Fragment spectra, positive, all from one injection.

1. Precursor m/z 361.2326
strong (>30%): 129.0172 [C5H5O4+]
medium (5-30%): 147.0276 157.0120 185.0794 [C9H13O4+]
weak (<5%): 111.0067 139.0015 175.0224 203.0897 259.1521 361.2324 [C20H34NaO4+ (precursor)]
Call: Tentatively CC(C)(C)CC(C)(C)c1ccc(OCCOCCOCCO)cc1 (C20H34O4, [M+Na]+). This ion alone may not settle the call. (p = 0.51). It comes off at 624 s.

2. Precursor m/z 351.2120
strong (>30%): 351.2124 [C18H32NaO5+ (precursor)]
medium (5-30%): 81.0695 [C6H9+] 83.0851 [C6H11+] 85.1007 [C6H13+] 93.0694 [C7H9+] 95.0849 [C7H11+] 97.1005 [C7H13+] 105.0692 [C8H9+] 107.0848 [C8H11+] 109.1005 [C8H13+] 119.0847 [C9H11+] 121.1003 [C9H13+] 123.0795 [C8H11O+] 123.1160 [C9H15+] 133.1004 [C10H13+] 135.1158 [C10H15+] 145.1002 [C11H13+] 147.1159 [C11H15+] 149.0225 149.1315 [C11H17+] 151.1106 [C10H15O+] 159.1159 [C12H15+] 163.1106 [C11H15O+] 171.1158 [C13H15+] 315.2294 333.2405
weak (<5%): 111.0798 [C7H11O+] 161.1316 [C12H17+]
Call: Best ion formula, uncertain: C18H32NaO5+. This spectrum alone may not be enough to confirm it. (p = 0.60). It comes off at 624 s.

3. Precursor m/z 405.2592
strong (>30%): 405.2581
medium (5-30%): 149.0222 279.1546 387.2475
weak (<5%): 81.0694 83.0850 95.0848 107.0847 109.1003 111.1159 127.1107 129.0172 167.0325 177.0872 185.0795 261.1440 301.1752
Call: Precursor loses H2O to 387.2475. Fragments with one fitting formula: 127.1107 C8H15O+, 109.1003 C8H13+. Ranked ion formulas (unconfirmed): C22H38NaO5+, score 0.17. It comes off at 625 s.

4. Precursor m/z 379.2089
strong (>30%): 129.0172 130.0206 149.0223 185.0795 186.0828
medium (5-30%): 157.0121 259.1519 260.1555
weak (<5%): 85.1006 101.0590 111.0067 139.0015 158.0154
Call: Fragments with one fitting formula: 157.0121 C6H5O5+, 129.0172 C5H5O4+. It comes off at 626 s.

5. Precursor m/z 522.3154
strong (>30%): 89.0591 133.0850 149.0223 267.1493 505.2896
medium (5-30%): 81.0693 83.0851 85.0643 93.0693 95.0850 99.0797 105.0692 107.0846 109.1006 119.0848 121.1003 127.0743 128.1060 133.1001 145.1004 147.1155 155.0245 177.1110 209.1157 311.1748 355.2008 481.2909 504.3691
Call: Precursor loses NH3 to 505.2896. Fragments with one fitting formula: 147.1155 C11H15+, 145.1004 C11H13+, 133.1001 C10H13+, 133.0850 C6H13O3+, 128.1060 C7H14NO+, 127.0743 C7H11O2+, 121.1003 C9H13+, 119.0848 C9H11+, 109.1006 C8H13+, 107.0846 C8H11+, 105.0692 C8H9+, 99.0797 C6H11O+, 95.0850 C7H11+, 93.0693 C7H9+, 89.0591 C4H9O2+, 85.0643 C5H9O+, 83.0851 C6H11+, 81.0693 C6H9+. Often a marker: 133.0850 (polyethylene glycol unit), 89.0591 (polyethylene glycol unit); isomers are possible. It comes off at 627 s.

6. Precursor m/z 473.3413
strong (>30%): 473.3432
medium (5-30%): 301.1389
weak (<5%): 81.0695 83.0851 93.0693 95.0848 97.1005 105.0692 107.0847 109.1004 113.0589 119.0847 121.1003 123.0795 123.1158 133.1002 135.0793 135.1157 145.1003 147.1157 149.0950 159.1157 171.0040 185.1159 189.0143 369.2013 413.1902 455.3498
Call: Fragments with one fitting formula: 159.1157 C12H15+, 149.0950 C10H13O+, 147.1157 C11H15+, 145.1003 C11H13+, 135.1157 C10H15+, 135.0793 C9H11O+, 133.1002 C10H13+, 123.1158 C9H15+, 123.0795 C8H11O+, 121.1003 C9H13+, 119.0847 C9H11+, 113.0589 C6H9O2+, 109.1004 C8H13+, 107.0847 C8H11+, 105.0692 C8H9+, 97.1005 C7H13+, 95.0848 C7H11+, 93.0693 C7H9+, 83.0851 C6H11+, 81.0695 C6H9+. It comes off at 629 s.

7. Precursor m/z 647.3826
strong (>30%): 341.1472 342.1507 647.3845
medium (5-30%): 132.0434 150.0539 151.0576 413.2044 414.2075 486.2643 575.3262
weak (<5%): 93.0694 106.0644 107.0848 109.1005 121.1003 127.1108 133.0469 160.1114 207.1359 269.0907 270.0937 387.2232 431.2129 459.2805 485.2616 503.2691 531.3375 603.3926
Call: Fragments with one fitting formula: 127.1108 C8H15O+, 109.1005 C8H13+, 106.0644 C7H8N+. It comes off at 631 s.

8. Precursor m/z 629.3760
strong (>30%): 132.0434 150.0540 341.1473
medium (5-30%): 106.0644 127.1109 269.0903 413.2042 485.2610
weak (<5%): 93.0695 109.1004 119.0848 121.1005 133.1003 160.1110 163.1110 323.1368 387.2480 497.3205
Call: Fragments with one fitting formula: 127.1109 C8H15O+, 106.0644 C7H8N+. Ranked ion formulas (unconfirmed): C35H53N2O8+, score 0.22. It comes off at 632 s.

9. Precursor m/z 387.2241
strong (>30%): 162.9755 [C2H5NaO5P+] 275.0999 [C10H21NaO5P+]
medium (5-30%): 144.9650 [C2H3NaO4P+] 387.2233 [C18H37NaO5P+ (precursor)]
Call: Best ion formula, uncertain: C18H37NaO5P+. (p = 0.51). It comes off at 632 s.

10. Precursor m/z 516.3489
strong (>30%): 87.0435 [C4H7O2+] 103.0383 [C4H7O3+] 121.0640 [C8H9O+] 131.0694 [C6H11O3+]
medium (5-30%): 85.1007 [C6H13+] 89.0592 93.0692 [C7H9+] 107.0848 [C8H11+] 133.0850 135.0795 [C9H11O+] 147.0643 [C6H11O4+] 147.0794 [C10H11O+] 149.0952 [C10H13O+] 159.1157 [C12H15+] 165.0899 [C10H13O2+] 175.0958 [C8H15O4+] 179.1054 [C11H15O2+] 209.1159 [C12H17O3+] 221.1158 [C13H17O3+] 241.1418 [C13H21O4+] 247.2038 [C17H27O+] 291.2299 [C19H31O2+] 309.1676 373.1832 [C18H29O8+]
weak (<5%): 135.1158 [C10H15+] 177.0898 [C11H13O2+] 191.0901 [C8H15O5+] 235.1148
Call: Tentatively CCCCCCCCCc1ccc(OCCOCCOCCOCCOCCOCC(=O)O)cc1 or a related isomer (C27H46O8, [M+NH4]+). (p = 0.52). It comes off at 633 s.
Ranked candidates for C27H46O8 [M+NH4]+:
- CCCCCCCCCc1ccc(OCCOCCOCCOCCOCCOCC(=O)O)cc1 (42%)
- CCC(C)CCC(CC)c1ccc(OCCOCCOCCOCCOCCOCC(=O)O)cc1 (8%)
- other (50%)

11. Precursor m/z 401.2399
strong (>30%): 176.9911 [C3H7NaO5P+] 289.1155 [C11H23NaO5P+] 401.2383 [C19H39NaO5P+ (precursor)]
medium (5-30%): 158.9808 [C3H5NaO4P+]
Call: Ion C19H39NaO5P+, likely [M+Na]+ of C19H39O5P; structure open. (p = 0.74). It comes off at 634 s.

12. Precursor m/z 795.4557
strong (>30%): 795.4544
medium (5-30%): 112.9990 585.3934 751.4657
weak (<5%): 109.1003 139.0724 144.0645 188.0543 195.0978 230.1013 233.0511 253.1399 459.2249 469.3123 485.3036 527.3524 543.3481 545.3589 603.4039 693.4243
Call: Precursor loses CO2 to 751.4657. Fragments with one fitting formula: 144.0645 C6H10NO3+. It comes off at 636 s.

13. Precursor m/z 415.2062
strong (>30%): 175.0143 415.2049 [C22H32NaO6+ (precursor)]
medium (5-30%): 111.1161 [C8H15+] 121.0639 [C8H9O+] 155.0669 [C6H12NaO3+] 272.1557 303.0818 [C14H16NaO6+]
weak (<5%): 81.0695 89.0591 93.0693 95.0485 95.0849 107.0849 109.1004 122.0672 123.1159 129.1266 133.0850 165.0900 189.0146 191.0066 271.1520 301.1393
Call: Ion C22H32NaO6+, likely [M+Na]+ of C22H32O6; structure open. (p = 0.82). It comes off at 638 s.

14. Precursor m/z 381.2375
strong (>30%): 98.9834 [H4O4P+] 138.9780 [C2H4O5P+] 156.9885 [C2H6O6P+]
medium (5-30%): 110.9833 [CH4O4P+]
Call: Ion C18H38O6P+, likely [M+H]+ of C18H37O6P; structure open. (p = 0.88). It comes off at 639 s.
Ranked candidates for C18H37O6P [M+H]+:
- CCCCCCCCCCCCCCCCOC(=O)COP(=O)(O)O (in silico) (8%)
- 2-[hexadecoxy(hydroxy)phosphoryl]oxyacetic acid, CCCCCCCCCCCCCCCCOP(=O)(O)OCC(=O)O (3%)
- other (89%)

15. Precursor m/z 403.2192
strong (>30%): 178.9704 [C2H5NaO6P+]
medium (5-30%): 81.0695 [C6H9+] 107.0848 [C8H11+] 125.0953 [C8H13O+] 149.0224 291.0948 [C10H21NaO6P+]
weak (<5%): 83.0852 93.0695 95.0850 [C7H11+] 109.1004 [C8H13+] 120.9654 121.1004 123.1158 133.1002
Call: Best ion formula, uncertain: C18H37NaO6P+. (p = 0.69). It comes off at 640 s.
Ranked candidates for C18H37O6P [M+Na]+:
- 2-[bis(2-ethylhexoxy)phosphoryloxy]acetic acid, CCCCC(CC)COP(=O)(OCC(=O)O)OCC(CC)CCCC (34%)
- other (66%)

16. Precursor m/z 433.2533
strong (>30%): 143.0693 [C7H11O3+] 145.1213 [C8H17O2+]
medium (5-30%): 79.0538 [C6H7+] 81.0694 [C6H9+] 83.0486 [C5H7O+] 83.0851 [C6H11+] 93.0693 [C7H9+] 95.0848 [C7H11+] 97.0642 [C6H9O+] 105.0691 [C8H9+] 107.0847 [C8H11+] 109.1004 [C8H13+] 111.0044 [C3H4NaO3+] 114.0905 119.0847 [C9H11+] 121.1004 [C9H13+] 123.1159 [C9H15+] 125.0588 [C7H9O2+] 133.1002 [C10H13+] 135.1159 [C10H15+] 145.1004 [C11H13+] 147.1160 [C11H15+] 149.0224 [C8H5O3+] 159.1159 [C12H15+] 173.1309 [C13H17+] 175.1468 [C13H19+] 209.0173 321.1246
Call: Best ion formula, uncertain: C23H38NaO6+. This ion alone may not settle the call. (p = 0.80). It comes off at 641 s.

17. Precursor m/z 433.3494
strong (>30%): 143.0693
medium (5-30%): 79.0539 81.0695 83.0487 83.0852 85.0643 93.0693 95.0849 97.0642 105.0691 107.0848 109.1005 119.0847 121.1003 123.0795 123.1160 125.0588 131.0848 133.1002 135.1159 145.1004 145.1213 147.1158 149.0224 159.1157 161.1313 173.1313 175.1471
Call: Ranked ion formulas (unconfirmed): C24H49O6+, score 0.89. Top candidate: [M+H]+ of C24H48O6. If C24H49O6+: assigned ions: 175.1471 C13H19+, 173.1313 C13H17+, 161.1313 C12H17+, 159.1157 C12H15+, 147.1158 C11H15+, 145.1213 C8H17O2+, 145.1004 C11H13+, 143.0693 C7H11O3+, 135.1159 C10H15+, 133.1002 C10H13+, 131.0848 C10H11+, 125.0588 C7H9O2+, 123.1160 C9H15+, 123.0795 C8H11O+, 121.1003 C9H13+, 119.0847 C9H11+, 109.1005 C8H13+, 107.0848 C8H11+, 105.0691 C8H9+, 97.0642 C6H9O+, 95.0849 C7H11+, 93.0693 C7H9+, 85.0643 C5H9O+, 83.0852 C6H11+, 83.0487 C5H7O+, 81.0695 C6H9+, 79.0539 C6H7+. It comes off at 642 s.

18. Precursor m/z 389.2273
strong (>30%): 389.2266 [C21H34NaO5+ (precursor)]
medium (5-30%): 95.0848 [C7H11+] 109.1004 [C8H13+] 276.0317 277.0347
weak (<5%): 81.0695 [C6H9+] 83.0486 [C5H7O+] 83.0851 [C6H11+] 93.0691 [C7H9+] 105.0692 [C8H9+] 107.0847 [C8H11+] 109.0639 [C7H9O+] 119.0846 [C9H11+] 121.1002 [C9H13+] 123.1159 [C9H15+] 133.1001 [C10H13+] 135.1157 [C10H15+] 145.1002 [C11H13+] 147.1156 [C11H15+] 149.0225 [C8H5O3+] 159.1155 [C12H15+] 165.0298 179.1420 [C12H19O+] 187.0080 188.0155 277.1031 [C13H18NaO5+] 371.2539 371.2971
Call: Best ion formula, uncertain: C21H34NaO5+. (p = 0.54). It comes off at 643 s.

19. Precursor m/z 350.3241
strong (>30%): 85.1007 [C6H13+] 89.0591 151.0955 [C6H15O4+] 309.2016
medium (5-30%): 87.0435 [C4H7O2+] 107.0695 [C4H11O3+] 133.0850 333.2978 [C19H41O4+ loss of NH3]
weak (<5%): 99.1161 [C7H15+] 113.1316 185.1524 [C11H21O2+] 195.1131
Call: Tentatively 2-[2-(2-tridecoxyethoxy)ethoxy]ethanol, CCCCCCCCCCCCCOCCOCCOCCO or a related isomer (C19H40O4, [M+NH4]+). Class: Organooxygen compounds. (p = 0.56). It comes off at 644 s.
Ranked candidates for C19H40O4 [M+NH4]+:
- 2-[2-(2-tridecoxyethoxy)ethoxy]ethanol, CCCCCCCCCCCCCOCCOCCOCCO (56%)
- other (44%)

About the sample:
Source given for the study: environmental samples
Instrument: Q Exactive
Time: time point B
Setting: BEAST 2018 mesocosm experiment
Bloom: 2
Material: sea spray aerosol
Study: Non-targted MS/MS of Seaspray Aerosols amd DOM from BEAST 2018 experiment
